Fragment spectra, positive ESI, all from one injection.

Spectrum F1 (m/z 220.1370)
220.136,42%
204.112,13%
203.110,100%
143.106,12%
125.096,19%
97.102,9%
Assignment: Best ion formula, uncertain: C10H22NO2S+. This spectrum alone may not be enough to confirm it. Retention 264 s.
Peaks:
- m/z 97.102 C7H13+
- m/z 125.096 C8H13O+ (C2H9NOS lost)
- m/z 143.106 C8H15O2+ (C2H7NS lost)
- m/z 203.110 C10H19O2S+ (NH3 lost)
- m/z 220.136 C10H22NO2S+ (precursor)

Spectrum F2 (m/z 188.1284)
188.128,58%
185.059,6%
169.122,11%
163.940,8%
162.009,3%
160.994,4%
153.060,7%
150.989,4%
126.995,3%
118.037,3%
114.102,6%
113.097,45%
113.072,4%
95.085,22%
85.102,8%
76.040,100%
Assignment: Losses from the precursor: C2H5NO2 to 113.097. Formula candidates: C9H18NO3+, score 0.64. If right, neutral C9H17NO3, [M+H]+. Under C9H18NO3+: peaks explained: 113.097 C7H13O+, 95.085 C7H11+, 85.102 C6H13+, 76.040 C2H6NO2+. Retention 264 s.

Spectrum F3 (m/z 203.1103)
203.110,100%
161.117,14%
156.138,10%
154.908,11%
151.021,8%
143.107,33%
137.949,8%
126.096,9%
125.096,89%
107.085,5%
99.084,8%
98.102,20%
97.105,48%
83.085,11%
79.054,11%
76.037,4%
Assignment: Best ion formula, uncertain: C10H19O2S+. This spectrum alone may not be enough to confirm it. Retention 264 s.
Peaks:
- m/z 79.054 C6H7+
- m/z 83.085 C6H11+
- m/z 107.085 C8H11+ (C2H8O2S lost)
- m/z 125.096 C8H13O+ (C2H6OS lost)
- m/z 143.107 C8H15O2+ (C2H4S lost)
- m/z 203.110 C10H19O2S+ (precursor)

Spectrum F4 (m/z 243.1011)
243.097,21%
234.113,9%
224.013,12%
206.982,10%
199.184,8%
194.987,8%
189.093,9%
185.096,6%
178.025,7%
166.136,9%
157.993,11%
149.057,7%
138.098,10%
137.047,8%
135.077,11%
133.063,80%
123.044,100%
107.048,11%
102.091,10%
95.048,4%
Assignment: Ion formula C15H15O3+; adduct and structure open. May be an in-source fragment. Much of the strong signal is not assigned to this ion. Retention 265 s.

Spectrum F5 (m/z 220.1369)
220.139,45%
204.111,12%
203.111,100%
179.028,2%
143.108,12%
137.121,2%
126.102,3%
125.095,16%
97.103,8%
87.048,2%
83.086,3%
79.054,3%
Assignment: Best ion formula, uncertain: C10H22NO2S+. This spectrum alone may not be enough to confirm it. Retention 265 s.
Peaks:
- m/z 143.108 C8H15O2+ (C2H7NS lost)
- m/z 203.111 C10H19O2S+ (NH3 lost)
- m/z 220.139 C10H22NO2S+ (precursor)

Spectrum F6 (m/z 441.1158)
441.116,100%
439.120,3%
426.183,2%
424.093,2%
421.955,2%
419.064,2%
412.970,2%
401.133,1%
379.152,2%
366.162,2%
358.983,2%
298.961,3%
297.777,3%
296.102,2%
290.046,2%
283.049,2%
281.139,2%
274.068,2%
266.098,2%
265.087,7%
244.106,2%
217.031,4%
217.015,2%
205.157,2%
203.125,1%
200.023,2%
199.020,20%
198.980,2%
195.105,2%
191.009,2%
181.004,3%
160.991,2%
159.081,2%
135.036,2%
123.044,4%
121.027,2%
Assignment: Best ion formula, uncertain: C21H22NaO9+. Retention 265 s.
Peaks:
- m/z 121.027 C5H6NaO2+
- m/z 123.044 C7H7O2+
- m/z 159.081 C11H11O+
- m/z 217.031 C6H10NaO7+
- m/z 265.087 C17H13O3+
- m/z 441.116 C21H22NaO9+ (precursor)

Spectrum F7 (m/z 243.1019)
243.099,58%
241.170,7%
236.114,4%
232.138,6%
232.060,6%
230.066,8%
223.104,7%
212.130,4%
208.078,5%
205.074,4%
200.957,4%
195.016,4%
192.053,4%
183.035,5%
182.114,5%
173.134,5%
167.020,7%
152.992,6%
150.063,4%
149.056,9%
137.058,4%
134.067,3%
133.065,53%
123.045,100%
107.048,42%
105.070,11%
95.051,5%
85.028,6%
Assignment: Formula candidates: C15H15O3+, score 0.88. Under C15H15O3+: fragment formulas: 133.065 C9H9O+, 123.045 C7H7O2+, 107.048 C7H7O+, 105.070 C8H9+, 95.051 C6H7O+, 85.028 C4H5O2+. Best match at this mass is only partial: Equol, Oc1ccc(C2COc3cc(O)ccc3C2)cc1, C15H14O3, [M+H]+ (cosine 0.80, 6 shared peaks). Retention 265 s.

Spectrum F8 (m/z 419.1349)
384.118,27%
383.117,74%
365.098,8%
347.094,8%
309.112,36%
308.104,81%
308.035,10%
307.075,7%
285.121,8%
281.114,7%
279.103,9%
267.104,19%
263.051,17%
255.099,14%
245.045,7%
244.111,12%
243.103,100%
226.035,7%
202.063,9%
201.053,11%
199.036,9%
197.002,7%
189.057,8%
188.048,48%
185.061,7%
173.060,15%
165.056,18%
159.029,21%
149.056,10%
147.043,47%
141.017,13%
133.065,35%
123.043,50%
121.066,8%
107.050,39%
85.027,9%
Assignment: C21H23O9+; most likely C21H22O9 as [M+H]+. No structure assigned. Retention 265 s.
Chance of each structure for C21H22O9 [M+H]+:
- Equol 7-O-glucuronide, O=C(O)C1OC(Oc2ccc3c(c2)OCC(c2ccc(O)cc2)C3)C(O)C(O)C1O: 0.18
- Equol 4'-O-glucuronide, O=C(O)C1OC(Oc2ccc(C3COc4cc(O)ccc4C3)cc2)C(O)C(O)C1O: 0.03
- none of these: 0.79
Peaks:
- m/z 85.027 C4H5O2+
- m/z 107.050 C7H7O+
- m/z 121.066 C8H9O+
- m/z 133.065 C9H9O+
- m/z 141.017 C6H5O4+
- m/z 147.043 C9H7O2+
- m/z 159.029 C6H7O5+
- m/z 165.056 C9H9O3+
- m/z 173.060 C11H9O2+
- m/z 185.061 C12H9O2+
- m/z 243.103 C15H15O3+
- m/z 245.045 C13H9O5+
- m/z 267.104 C17H15O3+
- m/z 279.103 C18H15O3+
- m/z 309.112 C19H17O4+
- m/z 347.094 C21H15O5+ (H8O4 lost)

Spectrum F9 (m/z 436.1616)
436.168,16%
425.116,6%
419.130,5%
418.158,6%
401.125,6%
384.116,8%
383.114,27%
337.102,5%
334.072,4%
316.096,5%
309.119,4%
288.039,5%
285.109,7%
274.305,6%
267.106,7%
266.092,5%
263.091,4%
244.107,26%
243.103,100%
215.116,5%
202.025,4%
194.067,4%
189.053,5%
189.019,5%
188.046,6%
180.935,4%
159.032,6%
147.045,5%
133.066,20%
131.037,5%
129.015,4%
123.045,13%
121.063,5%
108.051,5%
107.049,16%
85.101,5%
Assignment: C21H26NO9+; most likely C21H22O9 as [M+NH4]+. No structure assigned. Retention 265 s.
Chance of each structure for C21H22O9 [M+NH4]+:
- Equol 7-O-glucuronide, O=C(O)C1OC(Oc2ccc3c(c2)OCC(c2ccc(O)cc2)C3)C(O)C(O)C1O: 0.15
- O=C(CCc1ccccc1)c1cc(O)ccc1OC1OC(C(=O)O)C(O)C(O)C1O: 0.03
- none of these: 0.82
Peaks:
- m/z 85.101 C6H13+
- m/z 107.049 C7H7O+
- m/z 123.045 C7H7O2+
- m/z 133.066 C9H9O+
- m/z 147.045 C9H7O2+
- m/z 194.067 C6H12NO6+
- m/z 243.103 C15H15O3+
- m/z 263.091 C14H15O5+
- m/z 267.106 C10H19O8+
- m/z 309.119 C12H21O9+
- m/z 316.096 C20H14NO3+
- m/z 334.072 C19H12NO5+
- m/z 383.114 C21H19O7+ (2 H2O + NH3 lost)
- m/z 401.125 C21H21O8+ (H2O + NH3 lost)

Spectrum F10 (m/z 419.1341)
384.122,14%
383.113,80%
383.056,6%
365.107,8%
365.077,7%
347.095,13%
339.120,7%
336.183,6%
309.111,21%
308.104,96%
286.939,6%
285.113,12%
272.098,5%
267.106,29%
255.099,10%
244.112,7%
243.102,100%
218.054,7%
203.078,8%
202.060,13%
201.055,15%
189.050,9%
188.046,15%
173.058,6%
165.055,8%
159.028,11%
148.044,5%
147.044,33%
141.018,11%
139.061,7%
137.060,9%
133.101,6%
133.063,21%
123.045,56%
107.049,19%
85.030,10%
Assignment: C21H23O9+; most likely C21H22O9 as [M+H]+. No structure assigned. Retention 266 s.
Chance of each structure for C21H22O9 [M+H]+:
- Equol 7-O-glucuronide, O=C(O)C1OC(Oc2ccc3c(c2)OCC(c2ccc(O)cc2)C3)C(O)C(O)C1O: 0.18
- Equol 4'-O-glucuronide, O=C(O)C1OC(Oc2ccc(C3COc4cc(O)ccc4C3)cc2)C(O)C(O)C1O: 0.03
- none of these: 0.79
Peaks:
- m/z 107.049 C7H7O+
- m/z 123.045 C7H7O2+
- m/z 133.101 C10H13+
- m/z 137.060 C8H9O2+
- m/z 139.061 C4H11O5+
- m/z 141.018 C6H5O4+
- m/z 147.044 C9H7O2+
- m/z 159.028 C6H7O5+
- m/z 165.055 C9H9O3+
- m/z 201.055 C12H9O3+
- m/z 243.102 C15H15O3+
- m/z 285.113 C17H17O4+
- m/z 309.111 C19H17O4+
- m/z 383.113 C21H19O7+ (2 H2O lost)

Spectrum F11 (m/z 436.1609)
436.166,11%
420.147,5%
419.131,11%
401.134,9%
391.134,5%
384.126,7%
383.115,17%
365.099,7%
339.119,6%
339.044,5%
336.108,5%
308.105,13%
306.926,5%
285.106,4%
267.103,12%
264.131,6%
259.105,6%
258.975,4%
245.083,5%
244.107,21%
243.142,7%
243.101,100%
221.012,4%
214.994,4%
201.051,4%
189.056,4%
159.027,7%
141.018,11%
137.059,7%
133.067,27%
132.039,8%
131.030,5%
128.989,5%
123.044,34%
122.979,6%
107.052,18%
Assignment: C21H26NO9+; most likely C21H22O9 as [M+NH4]+. No structure assigned. Retention 266 s.
Chance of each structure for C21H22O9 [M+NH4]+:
- Equol 7-O-glucuronide, O=C(O)C1OC(Oc2ccc3c(c2)OCC(c2ccc(O)cc2)C3)C(O)C(O)C1O: 0.15
- none of these: 0.85
Peaks:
- m/z 123.044 C7H7O2+
- m/z 137.059 C8H9O2+
- m/z 141.018 C6H5O4+
- m/z 189.056 C11H9O3+
- m/z 243.101 C15H15O3+
- m/z 245.083 C14H13O4+
- m/z 267.103 C17H15O3+
- m/z 336.108 C16H18NO7+
- m/z 383.115 C21H19O7+ (2 H2O + NH3 lost)
- m/z 436.166 C21H26NO9+ (precursor)

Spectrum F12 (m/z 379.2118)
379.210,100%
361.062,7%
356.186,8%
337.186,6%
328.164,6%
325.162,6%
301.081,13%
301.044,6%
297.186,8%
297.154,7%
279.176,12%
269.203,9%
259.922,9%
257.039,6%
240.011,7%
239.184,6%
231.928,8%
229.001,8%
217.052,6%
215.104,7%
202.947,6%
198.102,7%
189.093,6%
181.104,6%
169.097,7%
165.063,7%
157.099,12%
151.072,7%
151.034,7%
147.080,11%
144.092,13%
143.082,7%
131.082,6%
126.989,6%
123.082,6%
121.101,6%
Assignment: Best ion formula, uncertain: C21H31O6+. A better scan would help confirm this. Retention 270 s.

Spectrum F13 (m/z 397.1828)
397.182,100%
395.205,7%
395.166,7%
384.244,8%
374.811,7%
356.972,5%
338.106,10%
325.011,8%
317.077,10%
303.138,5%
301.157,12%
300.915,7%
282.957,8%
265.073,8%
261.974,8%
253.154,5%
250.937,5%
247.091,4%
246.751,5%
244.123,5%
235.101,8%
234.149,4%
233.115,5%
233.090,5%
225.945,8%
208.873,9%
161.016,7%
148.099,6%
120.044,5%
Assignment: Best ion formula, uncertain: C19H29N2O5S+. A better scan would help confirm this. Retention 274 s.

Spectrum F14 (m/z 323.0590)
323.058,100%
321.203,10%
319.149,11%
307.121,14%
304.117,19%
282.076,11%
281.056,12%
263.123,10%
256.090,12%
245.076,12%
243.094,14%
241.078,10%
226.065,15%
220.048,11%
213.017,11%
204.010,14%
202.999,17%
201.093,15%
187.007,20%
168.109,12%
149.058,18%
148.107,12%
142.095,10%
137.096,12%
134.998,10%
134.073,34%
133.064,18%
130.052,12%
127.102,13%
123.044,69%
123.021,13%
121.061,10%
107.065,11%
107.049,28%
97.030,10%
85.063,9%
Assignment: Best ion formula, uncertain: C15H15O6S+. A better scan would help confirm this. Retention 275 s.

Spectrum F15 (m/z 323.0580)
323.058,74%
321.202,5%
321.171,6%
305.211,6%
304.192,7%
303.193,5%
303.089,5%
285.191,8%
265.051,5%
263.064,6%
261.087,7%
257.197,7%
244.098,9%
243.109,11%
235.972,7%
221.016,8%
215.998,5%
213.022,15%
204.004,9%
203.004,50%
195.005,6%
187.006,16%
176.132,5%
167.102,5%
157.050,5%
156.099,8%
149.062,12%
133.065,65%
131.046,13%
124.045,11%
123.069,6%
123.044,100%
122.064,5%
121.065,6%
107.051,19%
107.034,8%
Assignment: C15H15O6S+; most likely C15H14O6S as [M+H]+. No structure assigned. Retention 277 s.
Chance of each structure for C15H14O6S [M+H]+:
- O=S(=O)(O)Oc1ccc(C2COc3cc(O)ccc3C2)cc1: 0.35
- none of these: 0.65
Peaks:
- m/z 107.034 C3H7O4+
- m/z 107.051 C7H7O+
- m/z 121.065 C8H9O+
- m/z 123.044 C7H7O2+
- m/z 133.065 C9H9O+
- m/z 157.050 C7H9O4+
- m/z 187.006 C7H7O4S+
- m/z 213.022 C9H9O4S+
- m/z 265.051 C13H13O4S+ (C2H2O2 lost)
- m/z 323.058 C15H15O6S+ (precursor)

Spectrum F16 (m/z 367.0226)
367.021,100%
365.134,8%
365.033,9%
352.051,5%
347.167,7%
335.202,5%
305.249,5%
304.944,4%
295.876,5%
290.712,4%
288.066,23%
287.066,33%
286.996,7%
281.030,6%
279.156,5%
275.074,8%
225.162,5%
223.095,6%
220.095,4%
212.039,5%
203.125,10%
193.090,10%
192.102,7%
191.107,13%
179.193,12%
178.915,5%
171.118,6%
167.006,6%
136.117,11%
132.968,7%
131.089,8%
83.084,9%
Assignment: Losses from the precursor: SO3 to 287.066. Retention 277 s.

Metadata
Species: Mus musculus
Instrument: Bruker impact HD (Q-TOF)
Sample metadata: material: urine; time: embryonic day 17.5
Dataset: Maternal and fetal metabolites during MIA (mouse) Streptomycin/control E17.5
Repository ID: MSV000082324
